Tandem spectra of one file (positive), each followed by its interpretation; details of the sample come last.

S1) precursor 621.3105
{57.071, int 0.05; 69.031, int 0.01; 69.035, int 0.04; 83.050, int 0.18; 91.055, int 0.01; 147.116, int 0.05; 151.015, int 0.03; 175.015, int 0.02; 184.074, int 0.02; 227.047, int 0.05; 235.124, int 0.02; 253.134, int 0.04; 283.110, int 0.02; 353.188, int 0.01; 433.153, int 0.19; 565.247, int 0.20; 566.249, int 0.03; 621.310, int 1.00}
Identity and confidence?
Tentative composition C33H51O7P2+. tR 4.6 min.

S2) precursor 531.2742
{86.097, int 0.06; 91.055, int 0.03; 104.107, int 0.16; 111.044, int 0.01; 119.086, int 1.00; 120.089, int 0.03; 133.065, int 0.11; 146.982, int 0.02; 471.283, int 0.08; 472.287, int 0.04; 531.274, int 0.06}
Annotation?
Fragments with one fitting formula: 119.086 C9H11+, 104.107 C5H14NO+, 86.097 C5H12N+. No confident formula. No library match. tR 4.6 min.

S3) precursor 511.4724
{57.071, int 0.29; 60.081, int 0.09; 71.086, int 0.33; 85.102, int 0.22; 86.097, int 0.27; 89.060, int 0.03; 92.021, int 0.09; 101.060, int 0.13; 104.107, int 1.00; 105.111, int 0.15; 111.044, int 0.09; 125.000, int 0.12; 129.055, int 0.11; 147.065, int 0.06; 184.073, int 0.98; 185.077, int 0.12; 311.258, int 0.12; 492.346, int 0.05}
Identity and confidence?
Fragments with one fitting formula: 129.055 C6H9O3+, 111.044 C6H7O2+, 104.107 C5H14NO+, 101.060 C5H9O2+, 86.097 C5H12N+, 85.102 C6H13+, 71.086 C5H11+, 60.081 C3H10N+. No confident formula. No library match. tR 4.6 min.

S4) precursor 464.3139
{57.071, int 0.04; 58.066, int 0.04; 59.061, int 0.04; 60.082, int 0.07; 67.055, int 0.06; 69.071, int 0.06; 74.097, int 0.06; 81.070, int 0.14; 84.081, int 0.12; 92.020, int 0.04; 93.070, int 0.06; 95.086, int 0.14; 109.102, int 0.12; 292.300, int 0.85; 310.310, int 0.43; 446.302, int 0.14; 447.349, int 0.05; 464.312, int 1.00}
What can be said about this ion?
Fragments with one fitting formula: 109.102 C8H13+, 95.086 C7H11+, 93.070 C7H9+, 84.081 C5H10N+, 81.070 C6H9+, 74.097 C4H12N+, 69.071 C5H9+, 67.055 C5H7+. No confident formula. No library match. tR 4.7 min.

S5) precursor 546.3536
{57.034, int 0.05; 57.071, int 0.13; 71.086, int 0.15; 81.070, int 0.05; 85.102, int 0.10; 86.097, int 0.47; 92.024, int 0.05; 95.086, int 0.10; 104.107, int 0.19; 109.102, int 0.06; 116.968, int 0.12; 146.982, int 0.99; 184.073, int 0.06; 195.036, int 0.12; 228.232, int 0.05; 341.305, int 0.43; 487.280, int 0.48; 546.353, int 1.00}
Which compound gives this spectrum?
Likely formula C26H54NO7P ([M+Na]+, ion C26H54NNaO7P+). Likely class: Glycerophospholipids. tR 4.7 min.
Annotated peaks: 546.353 C26H54NNaO7P+ precursor; 487.280 C23H45NaO7P+ loss of C3H9N; 341.305 C21H41O3+; 228.232 C14H30NO+; 146.982 C2H5NaO4P+; 109.102 C8H13+; 104.107 C5H14NO+; 95.086 C7H11+; 86.097 C5H12N+; 85.102 C6H13+; 81.070 C6H9+; 71.086 C5H11+; 57.071 C4H9+; 57.034 C3H5O+

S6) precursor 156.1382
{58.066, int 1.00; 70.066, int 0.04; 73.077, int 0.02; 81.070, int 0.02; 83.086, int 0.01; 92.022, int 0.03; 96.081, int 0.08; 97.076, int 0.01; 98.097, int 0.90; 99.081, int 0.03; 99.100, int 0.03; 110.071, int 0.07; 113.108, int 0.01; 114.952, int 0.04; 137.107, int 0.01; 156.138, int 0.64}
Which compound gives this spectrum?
[M+H]+ of C9H17NO; best candidate, uncertain: Triacetonamine, CC1(C)CC(=O)CC(C)(C)N1. tR 4.7 min.
Ranked candidates for C9H17NO [M+H]+: Triacetonamine, CC1(C)CC(=O)CC(C)(C)N1: 0.66; not listed: 0.34
Annotated peaks: 156.138 C9H18NO+ precursor; 98.097 C6H12N+ loss of C3H6O; 96.081 C6H10N+ loss of C3H8O; 58.066 C3H8N+ loss of C6H10O

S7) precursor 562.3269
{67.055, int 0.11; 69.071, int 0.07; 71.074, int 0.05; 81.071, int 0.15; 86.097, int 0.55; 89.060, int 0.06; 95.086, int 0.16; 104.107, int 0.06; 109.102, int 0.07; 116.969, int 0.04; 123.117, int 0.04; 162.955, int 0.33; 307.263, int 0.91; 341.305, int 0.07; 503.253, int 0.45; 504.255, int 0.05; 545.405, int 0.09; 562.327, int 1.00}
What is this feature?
Composition C26H54KNO7P+; not identified further. A better scan would help confirm this. tR 4.7 min.
Annotated peaks: 562.327 C26H54KNO7P+ precursor; 503.253 C23H45KO7P+ loss of C3H9N; 341.305 C21H41O3+; 162.955 C2H5KO4P+; 123.117 C9H15+; 109.102 C8H13+; 104.107 C5H14NO+; 95.086 C7H11+; 86.097 C5H12N+; 81.071 C6H9+; 69.071 C5H9+; 67.055 C5H7+

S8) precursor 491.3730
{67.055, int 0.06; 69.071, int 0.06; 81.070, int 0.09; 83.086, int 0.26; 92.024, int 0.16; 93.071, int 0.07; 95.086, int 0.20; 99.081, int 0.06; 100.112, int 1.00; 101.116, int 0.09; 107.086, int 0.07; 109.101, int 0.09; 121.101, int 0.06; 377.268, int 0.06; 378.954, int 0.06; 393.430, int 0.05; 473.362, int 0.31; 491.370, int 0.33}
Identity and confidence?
Fragments with one fitting formula: 109.101 C8H13+, 107.086 C8H11+, 100.112 C6H14N+, 99.081 C6H11O+, 95.086 C7H11+, 93.071 C7H9+, 83.086 C6H11+, 81.070 C6H9+, 67.055 C5H7+. No confident formula. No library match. tR 4.7 min.

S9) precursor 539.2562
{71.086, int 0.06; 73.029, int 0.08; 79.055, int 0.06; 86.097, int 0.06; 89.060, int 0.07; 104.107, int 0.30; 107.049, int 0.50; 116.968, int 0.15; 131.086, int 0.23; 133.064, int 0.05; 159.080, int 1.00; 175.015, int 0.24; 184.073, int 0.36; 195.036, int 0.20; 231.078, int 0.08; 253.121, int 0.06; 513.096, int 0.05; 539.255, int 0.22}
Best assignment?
Fragments with one fitting formula: 131.086 C10H11+, 107.049 C7H7O+, 104.107 C5H14NO+, 89.060 C4H9O2+, 86.097 C5H12N+, 79.055 C6H7+, 73.029 C3H5O2+, 71.086 C5H11+. No confident formula. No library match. tR 4.7 min.

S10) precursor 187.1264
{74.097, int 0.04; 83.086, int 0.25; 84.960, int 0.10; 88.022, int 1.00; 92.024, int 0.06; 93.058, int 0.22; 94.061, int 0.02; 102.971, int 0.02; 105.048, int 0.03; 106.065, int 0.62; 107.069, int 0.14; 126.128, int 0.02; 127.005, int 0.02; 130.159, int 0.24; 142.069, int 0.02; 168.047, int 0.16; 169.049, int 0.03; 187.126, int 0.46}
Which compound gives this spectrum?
Tentatively 3-cyclohexyl-1,1-dimethylthiourea, CN(C)C(=S)NC1CCCCC1 or a related isomer (C9H18N2S, [M+H]+). tR 4.7 min.
Ranked candidates for C9H18N2S [M+H]+: 3-cyclohexyl-1,1-dimethylthiourea, CN(C)C(=S)NC1CCCCC1: 0.36; not listed: 0.64
Annotated peaks: 187.126 C9H19N2S+ precursor; 93.058 C6H7N+•; 88.022 C3H6NS+ loss of C6H13N; 83.086 C6H11+; 74.097 C4H12N+

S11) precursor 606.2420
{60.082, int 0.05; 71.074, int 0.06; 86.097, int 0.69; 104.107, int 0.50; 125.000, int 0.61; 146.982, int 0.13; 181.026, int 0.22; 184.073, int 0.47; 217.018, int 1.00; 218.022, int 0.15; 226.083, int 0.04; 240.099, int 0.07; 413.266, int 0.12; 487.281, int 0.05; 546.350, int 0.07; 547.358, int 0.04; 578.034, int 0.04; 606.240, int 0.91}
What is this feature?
Fragments with one fitting formula: 104.107 C5H14NO+, 86.097 C5H12N+, 60.082 C3H10N+. No confident formula. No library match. tR 4.7 min.

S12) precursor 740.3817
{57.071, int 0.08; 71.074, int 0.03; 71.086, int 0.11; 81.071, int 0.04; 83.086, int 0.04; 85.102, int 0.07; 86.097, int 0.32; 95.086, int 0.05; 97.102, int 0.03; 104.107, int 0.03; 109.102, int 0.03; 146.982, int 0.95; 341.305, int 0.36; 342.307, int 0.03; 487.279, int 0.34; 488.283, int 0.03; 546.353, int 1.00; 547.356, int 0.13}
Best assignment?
Fragments with one fitting formula: 95.086 C7H11+, 86.097 C5H12N+, 85.102 C6H13+, 71.086 C5H11+. No confident formula. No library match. tR 4.7 min.

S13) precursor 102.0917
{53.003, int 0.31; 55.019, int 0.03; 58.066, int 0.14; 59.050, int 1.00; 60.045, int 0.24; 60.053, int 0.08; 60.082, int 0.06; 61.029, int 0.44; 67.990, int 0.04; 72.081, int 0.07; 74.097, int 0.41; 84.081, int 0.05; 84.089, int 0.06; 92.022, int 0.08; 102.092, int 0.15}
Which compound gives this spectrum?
Tentative composition C5H12NO+. tR 4.7 min.
Annotated peaks: 102.092 C5H12NO+ precursor; 84.081 C5H10N+ loss of H2O; 74.097 C4H12N+ loss of CO; 72.081 C4H10N+ loss of CH2O; 60.082 C3H10N+ loss of C2H2O; 60.045 C2H6NO+ loss of C3H6; 59.050 C3H7O+ loss of C2H5N; 58.066 C3H8N+ loss of C2H4O

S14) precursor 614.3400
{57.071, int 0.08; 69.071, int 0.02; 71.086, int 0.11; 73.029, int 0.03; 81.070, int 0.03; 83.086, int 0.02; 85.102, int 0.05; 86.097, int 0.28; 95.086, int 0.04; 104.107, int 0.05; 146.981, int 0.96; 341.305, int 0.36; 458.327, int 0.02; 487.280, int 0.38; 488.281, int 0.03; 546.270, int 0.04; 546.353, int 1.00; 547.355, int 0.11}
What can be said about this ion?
Fragments with one fitting formula: 104.107 C5H14NO+, 86.097 C5H12N+, 71.086 C5H11+, 57.071 C4H9+. No confident formula. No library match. tR 4.8 min.

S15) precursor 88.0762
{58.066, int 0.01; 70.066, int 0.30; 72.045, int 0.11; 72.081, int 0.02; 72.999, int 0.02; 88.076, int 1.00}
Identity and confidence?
Likely formula C4H9NO ([M+H]+, ion C4H10NO+). tR 4.8 min.
Annotated peaks: 88.076 C4H10NO+ precursor; 72.045 C3H6NO+ loss of CH4; 70.066 C4H8N+ loss of H2O

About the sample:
Instrument: Q-Exactive MS
Study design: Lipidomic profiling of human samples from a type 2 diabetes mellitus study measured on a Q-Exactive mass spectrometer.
Run type: pooled QC
Dataset: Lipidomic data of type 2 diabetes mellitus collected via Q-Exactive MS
Tags: metabolomics
MassIVE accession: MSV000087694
